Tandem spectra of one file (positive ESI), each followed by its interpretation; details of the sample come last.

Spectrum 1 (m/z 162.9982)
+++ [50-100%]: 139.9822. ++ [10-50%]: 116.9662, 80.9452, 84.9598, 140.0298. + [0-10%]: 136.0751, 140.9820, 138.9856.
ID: Reads as inorganic or metal-containing ion. (p = 0.80). Retention time: 3.1 min.

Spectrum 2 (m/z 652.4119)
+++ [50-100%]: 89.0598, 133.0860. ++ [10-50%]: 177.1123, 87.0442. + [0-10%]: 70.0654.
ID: Best ion formula, uncertain: C28H62NO15+. Class: Organooxygen compounds. (p = 0.90). Retention time: 3.1 min.
Assigned peaks: m/z 177.1123 C8H17O4+ | m/z 133.0860 C6H13O3+ | m/z 89.0598 C4H9O2+ | m/z 87.0442 C4H7O2+

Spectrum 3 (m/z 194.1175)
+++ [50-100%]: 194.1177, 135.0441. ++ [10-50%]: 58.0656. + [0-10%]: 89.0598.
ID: Tentatively (4-carboxyphenyl)methyl-trimethylazanium, C[N+](C)(C)Cc1ccc(C(=O)O)cc1 (C11H16NO2, [M]+). (p = 0.58). Retention time: 3.2 min.
Possible structures for C11H16NO2 [M]+ (probability): 58% (4-carboxyphenyl)methyl-trimethylazanium, C[N+](C)(C)Cc1ccc(C(=O)O)cc1 | 6% (3-carboxyphenyl)methyl-trimethylazanium, C[N+](C)(C)Cc1cccc(C(=O)O)c1 | 36% other
Assigned peaks: m/z 194.1177 precursor | m/z 135.0441 C8H7O2+ (C3H9N lost) | m/z 58.0656 C3H8N+ (C8H8O2 lost)

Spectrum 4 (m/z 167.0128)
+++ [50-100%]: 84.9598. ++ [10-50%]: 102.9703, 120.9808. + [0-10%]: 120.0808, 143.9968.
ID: Reads as inorganic or metal-containing ion. (p = 0.80). Retention time: 3.2 min.

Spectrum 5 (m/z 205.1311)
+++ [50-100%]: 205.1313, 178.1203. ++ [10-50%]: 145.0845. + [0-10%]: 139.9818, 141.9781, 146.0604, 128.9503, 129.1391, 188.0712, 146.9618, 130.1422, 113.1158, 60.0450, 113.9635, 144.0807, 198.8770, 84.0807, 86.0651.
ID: Ion formula C10H18N2NaO+; adduct and structure open. This ion alone may not settle the call. Retention time: 3.2 min.

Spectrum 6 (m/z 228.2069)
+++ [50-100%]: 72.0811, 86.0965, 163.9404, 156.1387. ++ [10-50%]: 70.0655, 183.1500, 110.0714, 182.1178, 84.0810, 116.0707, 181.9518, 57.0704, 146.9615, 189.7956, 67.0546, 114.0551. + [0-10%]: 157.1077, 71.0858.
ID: Best ion formula, uncertain: C12H26N3O+. A better scan would help confirm this. (p = 0.90). Retention time: 3.2 min.
Assigned peaks: m/z 183.1500 C10H19N2O+ (C2H7N lost) | m/z 156.1387 C9H18NO+ (C3H8N2 lost) | m/z 110.0714 C5H8N3+ (C7H18O lost) | m/z 86.0965 C5H12N+ (C7H14N2O lost) | m/z 84.0810 C5H10N+ (C7H16N2O lost) | m/z 72.0811 C4H10N+ (C8H16N2O lost) | m/z 71.0858 C5H11+ (C7H15N3O lost) | m/z 70.0655 C4H8N+ (C8H18N2O lost) | m/z 67.0546 C5H7+ (C7H19N3O lost) | m/z 57.0704 C4H9+ (C8H17N3O lost)

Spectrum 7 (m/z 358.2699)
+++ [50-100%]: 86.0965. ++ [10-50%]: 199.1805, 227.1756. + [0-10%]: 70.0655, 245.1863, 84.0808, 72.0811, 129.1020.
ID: C18H36N3O4+; most likely C18H35N3O4 as [M+H]+. No structure assigned. (p = 0.99). Retention time: 3.2 min.
Possible structures for C18H35N3O4 [M+H]+ (probability): 15% Leu-leu-leu, CC(C)CC(N)C(=O)NC(CC(C)C)C(=O)NC(CC(C)C)C(=O)O | 4% Ile-Ile-Ile, CCC(C)C(N)C(=O)NC(C(=O)NC(C(=O)O)C(C)CC)C(C)CC | 81% other
Assigned peaks: m/z 245.1863 C12H25N2O3+ (C6H11NO lost) | m/z 227.1756 C12H23N2O2+ (C6H13NO2 lost) | m/z 199.1805 C11H23N2O+ (C7H13NO3 lost) | m/z 129.1020 C6H13N2O+ | m/z 86.0965 C5H12N+ | m/z 84.0808 C5H10N+ | m/z 72.0811 C4H10N+ | m/z 70.0655 C4H8N+

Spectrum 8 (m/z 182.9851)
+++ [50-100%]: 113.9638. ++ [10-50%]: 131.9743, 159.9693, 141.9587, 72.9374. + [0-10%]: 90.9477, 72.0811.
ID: Reads as inorganic or metal-containing ion. (p = 0.80). Retention time: 3.4 min.

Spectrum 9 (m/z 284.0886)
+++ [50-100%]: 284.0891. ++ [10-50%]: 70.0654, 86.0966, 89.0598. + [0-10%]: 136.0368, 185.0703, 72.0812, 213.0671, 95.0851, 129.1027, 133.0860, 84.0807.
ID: Best ion formula, uncertain: C14H15NNaO4+. This ion alone may not settle the call. (p = 0.64). Retention time: 3.4 min.
Assigned peaks: m/z 284.0891 precursor | m/z 136.0368 C5H7NNaO2+ (C9H8O2 lost) | m/z 95.0851 C7H11+ (C7H4NNaO4 lost) | m/z 84.0807 C5H10N+ | m/z 72.0812 C4H10N+ | m/z 70.0654 C4H8N+

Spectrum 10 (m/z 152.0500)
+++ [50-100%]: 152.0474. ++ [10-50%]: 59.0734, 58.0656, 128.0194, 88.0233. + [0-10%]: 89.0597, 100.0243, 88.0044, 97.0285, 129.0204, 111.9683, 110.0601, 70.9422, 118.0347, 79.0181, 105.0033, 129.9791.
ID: By mass alone: 89.0597 C4H9O2+, 58.0656 C3H8N+. Commonly read as 89.0597 (polyethylene glycol unit), though other structures fit. Retention time: 3.4 min.

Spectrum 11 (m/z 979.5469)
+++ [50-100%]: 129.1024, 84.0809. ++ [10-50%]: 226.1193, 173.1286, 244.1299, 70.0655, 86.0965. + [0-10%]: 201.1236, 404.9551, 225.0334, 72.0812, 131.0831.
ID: By mass alone: 173.1286 C8H17N2O2+, 129.1024 C6H13N2O+, 86.0965 C5H12N+, 84.0809 C5H10N+, 72.0812 C4H10N+, 70.0655 C4H8N+. Commonly read as 84.0809 (lysine or pipecolate immonium), 70.0655 (proline immonium), though other structures fit. Retention time: 3.5 min.

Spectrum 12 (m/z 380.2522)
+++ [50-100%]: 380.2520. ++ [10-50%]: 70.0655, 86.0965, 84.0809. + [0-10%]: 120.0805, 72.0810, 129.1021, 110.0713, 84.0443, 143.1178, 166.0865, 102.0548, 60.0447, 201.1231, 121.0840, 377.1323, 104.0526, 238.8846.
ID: C18H35N3NaO4+; most likely C18H35N3O4 as [M+Na]+. No structure assigned. This ion alone may not settle the call. (p = 0.77). Retention time: 3.5 min.
Assigned peaks: m/z 380.2520 precursor | m/z 201.1231 C9H17N2O3+ (C9H18NNaO lost) | m/z 166.0865 C9H12NO2+ | m/z 143.1178 C7H15N2O+ | m/z 129.1021 C6H13N2O+ | m/z 120.0805 C8H10N+ | m/z 110.0713 C5H8N3+ | m/z 102.0548 C4H8NO2+ | m/z 86.0965 C5H12N+ | m/z 84.0809 C5H10N+ | m/z 84.0443 C4H6NO+ | m/z 72.0810 C4H10N+ | m/z 70.0655 C4H8N+ | m/z 60.0447 C2H6NO+

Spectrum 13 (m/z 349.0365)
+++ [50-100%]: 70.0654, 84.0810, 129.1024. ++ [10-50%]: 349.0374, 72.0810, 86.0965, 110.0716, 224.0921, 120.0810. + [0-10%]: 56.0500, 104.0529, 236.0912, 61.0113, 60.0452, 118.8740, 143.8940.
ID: [M+K]+ of C12H14N4O4S, probably Sulfadimethoxine, COc1cc(NS(=O)(=O)c2ccc(N)cc2)nc(OC)n1. Class: Benzene and substituted derivatives. This ion alone may not settle the call. (p = 0.73). Retention time: 3.6 min.
Assigned peaks: m/z 349.0374 precursor | m/z 224.0921 C11H14NO4+ (CKN3S lost) | m/z 120.0810 C8H10N+ | m/z 110.0716 C5H8N3+ | m/z 104.0529 C4H10NS+ | m/z 84.0810 C5H10N+ | m/z 72.0810 C4H10N+ | m/z 70.0654 C4H8N+ | m/z 61.0113 C2H5S+ | m/z 60.0452 C2H6NO+ | m/z 56.0500 C3H6N+

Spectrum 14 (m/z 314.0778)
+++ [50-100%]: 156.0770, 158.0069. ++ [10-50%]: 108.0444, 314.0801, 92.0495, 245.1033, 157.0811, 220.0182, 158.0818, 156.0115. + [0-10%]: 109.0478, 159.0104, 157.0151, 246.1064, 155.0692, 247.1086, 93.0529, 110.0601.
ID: By mass alone: 158.0818 C7H12NO3+, 156.0770 C6H10N3O2+, 108.0444 C6H6NO+, 92.0495 C6H6N+. Retention time: 3.6 min.

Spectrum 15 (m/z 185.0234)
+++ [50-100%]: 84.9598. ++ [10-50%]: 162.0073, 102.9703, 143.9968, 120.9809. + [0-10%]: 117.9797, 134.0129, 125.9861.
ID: Probably not a sample metabolite as such: calcium adduct ion, CaC5H9N2O3+. (p = 0.93). Retention time: 3.6 min.

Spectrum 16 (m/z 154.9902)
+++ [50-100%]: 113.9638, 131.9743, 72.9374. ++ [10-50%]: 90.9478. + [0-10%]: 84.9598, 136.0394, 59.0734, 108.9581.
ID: Reads as inorganic or metal-containing ion. (p = 0.80). Retention time: 3.6 min.

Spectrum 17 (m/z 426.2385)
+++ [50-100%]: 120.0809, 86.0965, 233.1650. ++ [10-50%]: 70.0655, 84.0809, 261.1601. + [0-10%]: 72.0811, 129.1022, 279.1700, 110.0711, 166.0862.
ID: Tentatively Leu-Phe-Phe, CC(C)CC(N)C(=O)NC(Cc1ccccc1)C(=O)NC(Cc1ccccc1)C(=O)O or a related isomer (C24H31N3O4, [M+H]+). Class: Polypeptides. (p = 0.53). Retention time: 3.6 min.
Possible structures for C24H31N3O4 [M+H]+ (probability): 25% Phe-Leu-Phe, CC(C)CC(NC(=O)C(N)Cc1ccccc1)C(=O)NC(Cc1ccccc1)C(=O)O | 14% Leu-Phe-Phe, CC(C)CC(N)C(=O)NC(Cc1ccccc1)C(=O)NC(Cc1ccccc1)C(=O)O | 4% Phe-Phe-Leu, CC(C)CC(NC(=O)C(Cc1ccccc1)NC(=O)C(N)Cc1ccccc1)C(=O)O | 3% Phe-Ile-Phe, CCC(C)C(NC(=O)C(N)Cc1ccccc1)C(=O)NC(Cc1ccccc1)C(=O)O | 54% other
Assigned peaks: m/z 279.1700 C15H23N2O3+ (C9H9NO lost) | m/z 261.1601 C15H21N2O2+ (C9H11NO2 lost) | m/z 233.1650 C14H21N2O+ (C10H11NO3 lost) | m/z 166.0862 C9H12NO2+ | m/z 129.1022 C6H13N2O+ | m/z 120.0809 C8H10N+ | m/z 110.0711 C5H8N3+ | m/z 86.0965 C5H12N+ | m/z 84.0809 C5H10N+ | m/z 72.0811 C4H10N+ | m/z 70.0655 C4H8N+

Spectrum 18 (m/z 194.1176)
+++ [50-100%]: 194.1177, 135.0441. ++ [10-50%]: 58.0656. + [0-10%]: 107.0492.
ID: Tentatively (4-carboxyphenyl)methyl-trimethylazanium, C[N+](C)(C)Cc1ccc(C(=O)O)cc1 (C11H16NO2, [M]+). (p = 0.58). Retention time: 3.7 min.
Possible structures for C11H16NO2 [M]+ (probability): 58% (4-carboxyphenyl)methyl-trimethylazanium, C[N+](C)(C)Cc1ccc(C(=O)O)cc1 | 6% (3-carboxyphenyl)methyl-trimethylazanium, C[N+](C)(C)Cc1cccc(C(=O)O)c1 | 36% other
Assigned peaks: m/z 194.1177 precursor | m/z 135.0441 C8H7O2+ (C3H9N lost) | m/z 107.0492 C7H7O+ (C4H9NO lost) | m/z 58.0656 C3H8N+ (C8H8O2 lost)

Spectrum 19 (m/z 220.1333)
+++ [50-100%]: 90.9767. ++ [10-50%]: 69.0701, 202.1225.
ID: Ion formula C13H18NO2+; adduct and structure open. A better scan would help confirm this. Some main peaks are unassigned, so the spectrum may be mixed. Retention time: 3.7 min.

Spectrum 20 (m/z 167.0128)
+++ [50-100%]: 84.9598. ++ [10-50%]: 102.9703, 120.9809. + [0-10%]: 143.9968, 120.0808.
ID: Reads as inorganic or metal-containing ion. (p = 0.80). Retention time: 3.7 min.

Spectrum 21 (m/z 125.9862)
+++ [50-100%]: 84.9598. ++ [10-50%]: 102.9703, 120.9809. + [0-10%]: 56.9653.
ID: Probably not a sample metabolite as such: calcium adduct ion, CaC3H4NO2+. (p = 0.65). Retention time: 3.7 min.

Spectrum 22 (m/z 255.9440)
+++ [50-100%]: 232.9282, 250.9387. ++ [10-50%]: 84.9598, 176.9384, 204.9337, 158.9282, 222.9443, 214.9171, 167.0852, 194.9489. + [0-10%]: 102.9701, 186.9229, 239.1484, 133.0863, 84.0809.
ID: Reads as inorganic or metal-containing ion. (p = 0.80). Retention time: 3.8 min.

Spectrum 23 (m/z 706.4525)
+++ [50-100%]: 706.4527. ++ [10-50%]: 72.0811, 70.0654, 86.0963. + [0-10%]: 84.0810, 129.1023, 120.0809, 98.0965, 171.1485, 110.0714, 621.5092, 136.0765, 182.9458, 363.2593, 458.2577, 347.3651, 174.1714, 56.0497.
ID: By mass alone: 174.1714 C7H20N5+, 129.1023 C6H13N2O+, 120.0809 C8H10N+, 110.0714 C5H8N3+, 98.0965 C6H12N+, 86.0963 C5H12N+, 84.0810 C5H10N+, 72.0811 C4H10N+, 70.0654 C4H8N+, 56.0497 C3H6N+. Commonly read as 120.0809 (phenylalanine immonium), 86.0963 (leucine or isoleucine immonium), 84.0810 (lysine or pipecolate immonium), though other structures fit. Retention time: 3.8 min.

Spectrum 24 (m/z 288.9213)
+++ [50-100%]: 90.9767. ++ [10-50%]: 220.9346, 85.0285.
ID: Reads as inorganic or metal-containing ion. (p = 0.80). Retention time: 3.9 min.

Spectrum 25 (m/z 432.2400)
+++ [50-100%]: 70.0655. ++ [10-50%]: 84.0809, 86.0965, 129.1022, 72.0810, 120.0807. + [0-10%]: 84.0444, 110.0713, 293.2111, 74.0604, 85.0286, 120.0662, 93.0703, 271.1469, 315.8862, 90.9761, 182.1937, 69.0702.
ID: Best ion formula, uncertain: C21H38NO6S+. A better scan would help confirm this. (p = 0.69). Retention time: 3.9 min.
Assigned peaks: m/z 293.2111 C18H29O3+ (C3H9NO3S lost) | m/z 120.0807 C8H10N+ | m/z 120.0662 C4H10NO3+ | m/z 93.0703 C7H9+ | m/z 86.0965 C5H12N+ | m/z 85.0286 C4H5O2+ | m/z 84.0809 C5H10N+ | m/z 84.0444 C4H6NO+ | m/z 74.0604 C3H8NO+ | m/z 72.0810 C4H10N+ | m/z 70.0655 C4H8N+ | m/z 69.0702 C5H9+

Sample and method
Sample origin: Homo sapiens
Mass spectrometer: Q Exactive
Preparation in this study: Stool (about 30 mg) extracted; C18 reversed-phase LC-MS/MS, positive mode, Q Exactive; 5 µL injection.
Material: feces
Method: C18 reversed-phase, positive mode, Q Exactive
Clinical group: inflammatory bowel disease
Project: SEED - Hyperbaric
Tags: stool
